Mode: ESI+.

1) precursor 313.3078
57.073 3
71.087 3
85.104 3
89.061 2
91.055 9
97.101 2
149.024 20
153.133 2
173.153 2
181.169 5
205.076 2
209.034 4
223.062 5
257.249 7 C16H33O2+ loss of C4H8
267.270 4
272.270 4
285.278 100 C18H37O2+ loss of C2H4
295.221 4
295.255 6
313.311 51 C20H41O2+ precursor
Result: Likely formula C20H40O2 ([M+H]+, ion C20H41O2+). (p = 0.70). RT 1519 s.
Chance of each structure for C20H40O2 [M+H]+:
  0.20 ethyl stearate, CCCCCCCCCCCCCCCCCC(=O)OCC
  0.80 something else

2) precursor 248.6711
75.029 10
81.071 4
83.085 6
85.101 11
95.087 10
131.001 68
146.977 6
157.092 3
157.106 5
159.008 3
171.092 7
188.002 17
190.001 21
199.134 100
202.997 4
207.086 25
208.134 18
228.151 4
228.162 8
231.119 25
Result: Unassigned. RT 1476 s.

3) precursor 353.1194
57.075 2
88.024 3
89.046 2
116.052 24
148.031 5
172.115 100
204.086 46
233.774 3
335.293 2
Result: Tentative formulas, best first: C16H22ClN4OS+ (score 0.14, explains 80%). RT 1485 s.

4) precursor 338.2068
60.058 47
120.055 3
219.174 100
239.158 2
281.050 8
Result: Tentative formulas, best first: C17H28N3O4+ (score 0.39, explains 74%). RT 1341 s.

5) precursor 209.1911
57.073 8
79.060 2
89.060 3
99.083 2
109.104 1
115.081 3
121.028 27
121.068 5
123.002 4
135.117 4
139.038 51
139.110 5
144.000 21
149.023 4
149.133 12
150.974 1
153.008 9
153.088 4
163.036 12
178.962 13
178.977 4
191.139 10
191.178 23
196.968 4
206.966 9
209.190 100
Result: Fragments with one fitting formula: 149.133 C11H17+. RT 1336 s.

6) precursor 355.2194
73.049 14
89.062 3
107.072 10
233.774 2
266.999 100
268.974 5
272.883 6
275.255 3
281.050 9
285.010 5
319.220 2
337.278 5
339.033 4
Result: Reads as siloxane background ion. (p = 0.95). RT 1331 s.

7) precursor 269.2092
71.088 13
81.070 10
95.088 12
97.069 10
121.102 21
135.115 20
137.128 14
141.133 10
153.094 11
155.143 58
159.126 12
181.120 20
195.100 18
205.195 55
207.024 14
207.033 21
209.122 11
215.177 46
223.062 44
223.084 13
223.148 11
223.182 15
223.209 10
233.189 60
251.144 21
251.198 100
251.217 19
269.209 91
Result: Precursor loses H2O to 251.198, 2 H2O to 233.189, 3 H2O to 215.177, CH2O2 + H2O to 205.195. RT 1272 s.

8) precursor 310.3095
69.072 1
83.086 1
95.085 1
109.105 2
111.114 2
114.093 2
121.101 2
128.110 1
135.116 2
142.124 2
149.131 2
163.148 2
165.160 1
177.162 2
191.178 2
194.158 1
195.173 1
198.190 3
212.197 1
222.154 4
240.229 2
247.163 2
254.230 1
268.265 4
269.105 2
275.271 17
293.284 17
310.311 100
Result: Ion formula probably C20H40NO+. This scan alone may not settle the call. RT 1483 s.

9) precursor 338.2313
159.081 2
202.105 2
233.149 3
239.163 3
275.165 3
281.041 5
281.054 6
292.274 3
293.174 100 C17H25O4+ loss of C2H7N
297.073 3
321.185 4
321.328 2
338.234 16 C19H32NO4+ precursor
Result: Ion formula probably C19H32NO4+. This scan alone may not settle the call. (p = 0.72). RT 1304 s.

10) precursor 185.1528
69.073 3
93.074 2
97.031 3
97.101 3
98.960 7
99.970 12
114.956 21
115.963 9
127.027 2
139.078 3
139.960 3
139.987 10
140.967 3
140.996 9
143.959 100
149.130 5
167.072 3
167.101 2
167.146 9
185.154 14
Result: Ion formula probably C11H21O2+. This scan alone may not settle the call. Some main peaks are unassigned, so the spectrum may be mixed. RT 1349 s.

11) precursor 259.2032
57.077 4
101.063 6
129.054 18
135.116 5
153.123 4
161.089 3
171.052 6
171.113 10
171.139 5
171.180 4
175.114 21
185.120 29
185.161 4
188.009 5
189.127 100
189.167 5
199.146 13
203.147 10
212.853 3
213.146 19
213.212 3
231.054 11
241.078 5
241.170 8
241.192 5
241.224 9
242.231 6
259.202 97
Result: Tentative formulas, best first: C13H27N2O3+ (score 0.16, explains 30%). RT 1356 s.

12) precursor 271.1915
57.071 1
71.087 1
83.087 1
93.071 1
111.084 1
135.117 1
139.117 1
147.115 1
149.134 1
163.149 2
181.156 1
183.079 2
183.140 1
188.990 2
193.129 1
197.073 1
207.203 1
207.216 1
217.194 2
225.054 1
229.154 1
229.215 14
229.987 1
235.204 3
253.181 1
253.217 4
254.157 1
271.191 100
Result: Fragments with one fitting formula: 163.149 C12H19+, 149.134 C11H17+, 93.071 C7H9+, 83.087 C6H11+, 71.087 C5H11+, 57.071 C4H9+. RT 1314 s.

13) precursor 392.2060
99.046 44 C5H7O2+
121.065 13 C8H9O+
149.028 7
149.057 5
165.092 31 C10H13O2+
175.082 3
193.080 16
237.110 100
281.139 15 C15H21O5+ loss of C6H9NO
375.161 11
375.179 30 C21H27O6+ loss of NH3
Result: Likely formula C21H26O6 ([M+NH4]+, ion C21H30NO6+). (p = 0.96). RT 1289 s.
Chance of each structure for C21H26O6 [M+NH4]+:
  0.15 O=C(CCOCCOc1ccccc1)OCCOCCOc1ccccc1 (in silico)
  0.85 something else

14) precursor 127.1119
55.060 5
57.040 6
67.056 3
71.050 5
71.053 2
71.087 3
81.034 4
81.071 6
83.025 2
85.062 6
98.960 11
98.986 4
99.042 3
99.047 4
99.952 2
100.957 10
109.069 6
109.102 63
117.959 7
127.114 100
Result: Precursor loses H2O to 109.102. Tentative formulas, best first: C8H15O+ (score 0.86, explains 30%). The first would be C8H14O as [M+H]+. Under C8H15O+: main product ions: 109.102 C8H13+, 81.071 C6H9+, 71.050 C4H7O+, 67.056 C5H7+. RT 1349 s.

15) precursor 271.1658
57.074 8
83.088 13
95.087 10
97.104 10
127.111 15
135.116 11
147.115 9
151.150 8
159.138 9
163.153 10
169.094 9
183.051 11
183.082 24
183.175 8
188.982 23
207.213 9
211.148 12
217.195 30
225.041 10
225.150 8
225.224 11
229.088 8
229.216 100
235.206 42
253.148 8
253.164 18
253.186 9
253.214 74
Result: Fragments with one fitting formula: 95.087 C7H11+. RT 1281 s.

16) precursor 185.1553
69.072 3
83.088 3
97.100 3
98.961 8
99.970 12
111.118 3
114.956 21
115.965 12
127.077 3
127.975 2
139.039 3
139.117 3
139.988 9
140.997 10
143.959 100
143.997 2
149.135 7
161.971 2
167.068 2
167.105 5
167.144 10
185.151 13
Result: Likely formula C11H20O2 ([M+H]+, ion C11H21O2+). Some main peaks are unassigned, so the spectrum may be mixed. RT 1354 s.

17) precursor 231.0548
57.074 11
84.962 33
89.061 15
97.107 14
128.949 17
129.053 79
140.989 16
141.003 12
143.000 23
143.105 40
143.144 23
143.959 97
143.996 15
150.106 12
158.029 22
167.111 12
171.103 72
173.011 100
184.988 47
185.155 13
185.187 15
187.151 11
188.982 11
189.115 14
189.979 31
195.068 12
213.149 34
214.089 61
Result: Fragments with one fitting formula: 89.061 C4H9O2+. Commonly read as 89.061 (polyethylene glycol unit), though other structures fit. RT 1443 s.

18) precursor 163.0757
61.031 1
89.061 3
98.979 1
105.035 16 C7H5O+ loss of C3H6O
107.074 1
117.073 1
121.068 2
123.080 1
135.086 2
135.118 1
145.063 1
154.028 1
163.076 100 C10H11O2+ precursor
Result: Likely formula C10H10O2 ([M+H]+, ion C10H11O2+). This scan alone may not settle the call. (p = 0.86). RT 1320 s.
Chance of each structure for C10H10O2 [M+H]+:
  0.29 Benzoylacetone, CC(=O)CC(=O)c1ccccc1
  0.10 3-methyl-2,4-benzodioxepine, CC1OC=c2ccccc2=CO1
  0.07 3-hydroxy-1-phenylbut-3-en-1-one, C=C(O)CC(=O)c1ccccc1
  0.54 something else

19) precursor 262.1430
92.058 1
137.055 2
151.082 1
161.090 1
188.985 1
189.100 1
218.131 1
218.142 3
219.139 19 C14H19O2+ loss of HNCO
220.155 1
221.034 1
221.113 1
221.158 11
262.143 100 C15H20NO3+ precursor
Result: Ion formula probably C15H20NO3+. (p = 0.61). RT 1309 s.

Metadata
Mass spectrometer: TripleTOF 5600
Sample metadata: run type: medium control; method: TripleTOF 5600+ positive, Phenyl-Hexyl nanoLC; treatment: 5.13 M NaCl; material: culture medium
Data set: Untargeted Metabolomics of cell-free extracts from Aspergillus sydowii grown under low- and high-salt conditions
